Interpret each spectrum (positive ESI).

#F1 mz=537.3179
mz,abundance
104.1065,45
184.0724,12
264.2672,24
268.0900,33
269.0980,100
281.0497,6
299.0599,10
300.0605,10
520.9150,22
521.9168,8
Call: Small ions: 104.1065 C5H14NO+. Often a marker: 104.1065 (choline); isomers are possible. tR 1417 s.

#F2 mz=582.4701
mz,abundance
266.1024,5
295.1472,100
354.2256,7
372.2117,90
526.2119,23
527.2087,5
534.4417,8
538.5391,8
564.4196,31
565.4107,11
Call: Tentative composition C34H64NO6+. tR 1410 s.

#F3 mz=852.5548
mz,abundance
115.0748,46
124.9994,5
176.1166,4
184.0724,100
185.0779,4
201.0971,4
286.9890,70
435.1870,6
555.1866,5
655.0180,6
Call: Tentative composition C43H83NO13P+. This scan alone may not settle the call. Confidence 0.72. tR 1454 s.
Peak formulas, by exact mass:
115.0748 C6H11O2+
124.9994 C2H6O4P+
184.0724 C5H15NO4P+

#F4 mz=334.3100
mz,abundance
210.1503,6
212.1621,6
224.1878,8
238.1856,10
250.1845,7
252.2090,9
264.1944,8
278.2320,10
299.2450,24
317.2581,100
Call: Ion formula C22H40NO+; adduct and structure open. This scan alone may not settle the call. Much of the strong signal is not assigned to this ion. tR 1438 s.

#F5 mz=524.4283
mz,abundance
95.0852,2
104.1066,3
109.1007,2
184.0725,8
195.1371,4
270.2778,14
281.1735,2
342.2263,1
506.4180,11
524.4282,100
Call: Neutral losses: H2O to 506.4180. Small ions: 109.1007 C8H13+, 104.1066 C5H14NO+, 95.0852 C7H11+. Often a marker: 104.1066 (choline); isomers are possible. tR 1439 s.

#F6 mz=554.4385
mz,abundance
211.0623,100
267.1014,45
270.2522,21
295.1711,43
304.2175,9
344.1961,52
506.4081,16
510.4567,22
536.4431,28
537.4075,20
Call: Tentative composition C32H60NO6+. This scan alone may not settle the call. tR 1436 s.

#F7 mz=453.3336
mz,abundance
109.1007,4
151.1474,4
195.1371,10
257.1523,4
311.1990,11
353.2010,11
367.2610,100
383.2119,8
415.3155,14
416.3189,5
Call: Tentative composition C30H45O3+. Confidence 0.78. tR 1384 s.
Peak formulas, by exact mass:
151.1474 C11H19+
195.1371 C12H19O2+
311.1990 C21H27O2+ (C9H18O lost)
367.2610 C25H35O2+ (C5H10O lost)

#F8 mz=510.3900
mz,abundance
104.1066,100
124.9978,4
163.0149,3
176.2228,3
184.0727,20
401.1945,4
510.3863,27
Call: Probably LPC O-18:0, C26H56NO6P, as [M+H]+. Confidence 0.75. tR 1390 s.
Peak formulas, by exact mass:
104.1066 C5H14NO+
184.0727 C5H15NO4P+
510.3863 C26H57NO6P+ (precursor)

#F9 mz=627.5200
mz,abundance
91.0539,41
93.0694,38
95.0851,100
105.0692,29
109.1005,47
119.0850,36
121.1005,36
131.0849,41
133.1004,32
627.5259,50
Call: Small ions: 133.1004 C10H13+, 131.0849 C10H11+, 121.1005 C9H13+, 119.0850 C9H11+, 109.1005 C8H13+, 105.0692 C8H9+, 95.0851 C7H11+, 93.0694 C7H9+, 91.0539 C7H7+. Often a marker: 91.0539 (benzyl or tropylium); isomers are possible. tR 1472 s.

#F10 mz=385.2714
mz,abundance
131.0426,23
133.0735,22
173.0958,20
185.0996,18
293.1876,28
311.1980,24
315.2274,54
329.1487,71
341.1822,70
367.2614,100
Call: Tentative composition C25H37O3+. Much of the strong signal is not assigned to this ion. tR 1424 s.

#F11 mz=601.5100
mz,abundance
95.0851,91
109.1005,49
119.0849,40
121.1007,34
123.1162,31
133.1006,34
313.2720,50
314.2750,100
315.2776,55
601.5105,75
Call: Small ions: 133.1006 C10H13+, 123.1162 C9H15+, 121.1007 C9H13+, 119.0849 C9H11+, 109.1005 C8H13+, 95.0851 C7H11+. tR 1467 s.

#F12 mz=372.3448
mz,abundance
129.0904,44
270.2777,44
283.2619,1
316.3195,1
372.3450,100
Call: Ion formula C22H46NO3+; adduct and structure open. This scan alone may not settle the call. Confidence 0.92. tR 1476 s.
Peak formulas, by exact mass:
129.0904 C7H13O2+
270.2777 C17H36NO+ (C5H10O2 lost)
372.3450 C22H46NO3+ (precursor)

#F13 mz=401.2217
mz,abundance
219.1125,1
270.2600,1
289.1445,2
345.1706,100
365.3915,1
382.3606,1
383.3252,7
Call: Formula candidates: C26H29N2O2+ 0.11. tR 1466 s.

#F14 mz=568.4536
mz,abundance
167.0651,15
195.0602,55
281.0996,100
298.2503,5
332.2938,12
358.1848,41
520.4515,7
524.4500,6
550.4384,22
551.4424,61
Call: Ion formula C33H62NO6+; adduct and structure open. This scan alone may not settle the call. tR 1442 s.

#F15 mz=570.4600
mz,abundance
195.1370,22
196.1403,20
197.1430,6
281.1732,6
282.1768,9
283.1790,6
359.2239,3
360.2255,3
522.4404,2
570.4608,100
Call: Unassigned. tR 1410 s.

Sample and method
Source: Homo sapiens
Mass spectrometer: LTQ Orbitrap Velos
Preparation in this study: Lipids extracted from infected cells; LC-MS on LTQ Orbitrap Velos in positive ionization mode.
Run details: method: lipidomics, positive ionization, LTQ Orbitrap Velos; time: 36 h post-infection; material: cells; treatment: icSARS-CoV infection; strain: 2B4; dose: MOI 5
Study: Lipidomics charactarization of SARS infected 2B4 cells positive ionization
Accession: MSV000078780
